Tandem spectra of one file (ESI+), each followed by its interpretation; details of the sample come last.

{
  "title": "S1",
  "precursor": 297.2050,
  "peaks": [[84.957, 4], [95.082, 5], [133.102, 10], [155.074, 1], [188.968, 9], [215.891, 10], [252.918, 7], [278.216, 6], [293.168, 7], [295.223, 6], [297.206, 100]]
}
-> Composition C15H30NaO4+; not identified further. Another ion of the same compound would help confirm this. tR 5.8 min.

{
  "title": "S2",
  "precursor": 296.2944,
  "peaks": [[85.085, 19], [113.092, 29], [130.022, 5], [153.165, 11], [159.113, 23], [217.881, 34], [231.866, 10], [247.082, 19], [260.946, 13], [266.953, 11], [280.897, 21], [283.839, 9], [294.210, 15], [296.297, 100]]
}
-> Tentative composition C19H38NO+. Possibly formed in the source. tR 5.8 min.

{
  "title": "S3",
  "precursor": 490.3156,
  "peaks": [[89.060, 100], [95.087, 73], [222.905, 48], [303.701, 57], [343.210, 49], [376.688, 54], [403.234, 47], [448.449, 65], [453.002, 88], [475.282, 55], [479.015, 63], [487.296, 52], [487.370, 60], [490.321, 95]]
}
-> By mass alone: 95.087 C7H11+, 89.060 C4H9O2+. No formula scored well. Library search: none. tR 5.9 min.

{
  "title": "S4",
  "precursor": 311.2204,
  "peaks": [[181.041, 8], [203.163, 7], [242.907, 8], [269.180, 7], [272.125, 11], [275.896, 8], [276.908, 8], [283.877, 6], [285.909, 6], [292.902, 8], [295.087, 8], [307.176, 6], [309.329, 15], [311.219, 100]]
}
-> Tentative composition C16H32NaO4+. Another ion of the same compound would help confirm this. tR 6.1 min.

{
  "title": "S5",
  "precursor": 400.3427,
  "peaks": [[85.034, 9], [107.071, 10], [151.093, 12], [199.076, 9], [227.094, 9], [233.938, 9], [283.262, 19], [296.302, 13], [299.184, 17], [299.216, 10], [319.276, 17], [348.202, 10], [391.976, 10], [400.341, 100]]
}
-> Tentative composition C23H46NO4+. tR 6.1 min.

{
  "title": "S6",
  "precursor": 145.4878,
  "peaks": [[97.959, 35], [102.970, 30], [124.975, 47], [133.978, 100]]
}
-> Reads as inorganic or metal-containing ion. This scan alone may not settle the call. tR 6.3 min.

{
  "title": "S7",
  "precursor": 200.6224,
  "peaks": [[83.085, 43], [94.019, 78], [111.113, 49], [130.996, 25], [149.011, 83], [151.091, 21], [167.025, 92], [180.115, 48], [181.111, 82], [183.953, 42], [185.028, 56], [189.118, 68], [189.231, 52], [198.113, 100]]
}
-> No formula scored well. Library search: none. tR 6.5 min.

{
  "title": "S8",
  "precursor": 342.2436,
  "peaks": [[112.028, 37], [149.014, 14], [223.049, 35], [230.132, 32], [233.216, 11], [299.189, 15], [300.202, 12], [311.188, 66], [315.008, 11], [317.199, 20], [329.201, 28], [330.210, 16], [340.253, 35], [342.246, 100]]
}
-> Tentative composition C22H32NO2+. tR 6.8 min.

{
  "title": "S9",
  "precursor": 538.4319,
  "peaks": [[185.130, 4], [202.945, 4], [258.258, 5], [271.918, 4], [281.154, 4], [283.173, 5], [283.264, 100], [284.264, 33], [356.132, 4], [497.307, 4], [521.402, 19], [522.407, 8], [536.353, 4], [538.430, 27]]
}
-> [M+NH4]+ of C28H56O8; a weak lead is CCCCCCCCCCCCCCCC(=O)OCCOCCOCCOCCOCCOCCO or something close to it. tR 7.6 min.
Peaks:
- 283.264 C18H35O2+
- 521.402 C28H57O8+ (NH3 lost)
- 538.430 C28H60NO8+ (precursor)
Possible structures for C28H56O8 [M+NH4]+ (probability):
- CCCCCCCCCCCCCCCC(=O)OCCOCCOCCOCCOCCOCCO 0.67
- something else 0.33

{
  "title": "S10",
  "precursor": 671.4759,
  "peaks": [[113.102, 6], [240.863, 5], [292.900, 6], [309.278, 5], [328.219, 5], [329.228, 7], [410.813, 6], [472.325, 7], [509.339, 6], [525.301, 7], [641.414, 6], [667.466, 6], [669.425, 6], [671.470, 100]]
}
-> Tentative composition C37H67O10+. This scan alone may not settle the call. tR 8.0 min.

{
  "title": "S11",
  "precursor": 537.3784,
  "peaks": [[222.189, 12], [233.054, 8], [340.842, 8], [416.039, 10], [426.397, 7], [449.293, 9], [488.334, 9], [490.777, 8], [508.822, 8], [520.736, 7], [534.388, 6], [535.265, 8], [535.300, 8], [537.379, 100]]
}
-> Tentative composition C29H54NaO7+. Another ion of the same compound would help confirm this. tR 8.2 min.

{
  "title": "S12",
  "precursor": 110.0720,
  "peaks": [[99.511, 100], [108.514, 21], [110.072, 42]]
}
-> Tentative composition C5H8N3+. This scan alone may not settle the call. Some main peaks are unassigned, so the spectrum may be mixed. tR 8.5 min.

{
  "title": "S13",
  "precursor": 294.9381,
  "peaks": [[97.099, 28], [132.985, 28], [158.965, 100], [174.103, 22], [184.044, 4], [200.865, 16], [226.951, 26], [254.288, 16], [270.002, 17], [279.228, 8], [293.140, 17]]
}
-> Reads as inorganic or metal-containing ion. This scan alone may not settle the call. tR 8.7 min.

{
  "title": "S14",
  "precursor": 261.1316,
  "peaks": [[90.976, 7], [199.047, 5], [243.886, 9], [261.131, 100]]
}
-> Tentative composition C10H22NaO6+. Another ion of the same compound would help confirm this. tR 9.0 min.

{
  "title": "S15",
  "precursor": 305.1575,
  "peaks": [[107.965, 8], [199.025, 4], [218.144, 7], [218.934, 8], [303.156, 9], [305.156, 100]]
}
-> Composition C12H26NaO7+; not identified further. Another ion of the same compound would help confirm this. tR 9.2 min.

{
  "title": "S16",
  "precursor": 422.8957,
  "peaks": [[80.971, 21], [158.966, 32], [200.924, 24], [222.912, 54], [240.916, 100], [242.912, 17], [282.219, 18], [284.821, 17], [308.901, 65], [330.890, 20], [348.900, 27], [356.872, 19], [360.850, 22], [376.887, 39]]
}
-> Formula candidates: C11H8BrN2O7S2+, score 0.19. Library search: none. tR 9.8 min.

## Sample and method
Sample origin: Homo sapiens
MS platform: maXis
Preparation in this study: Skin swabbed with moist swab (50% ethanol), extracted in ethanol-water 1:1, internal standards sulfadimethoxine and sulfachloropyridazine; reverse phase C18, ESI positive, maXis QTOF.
Extract: ethanol-water 1:1
Material: facial skin swab
Clinical group: healthy
Method: C18 reverse phase, ESI positive, maXis
Title: Shiseido skin samples
Accession: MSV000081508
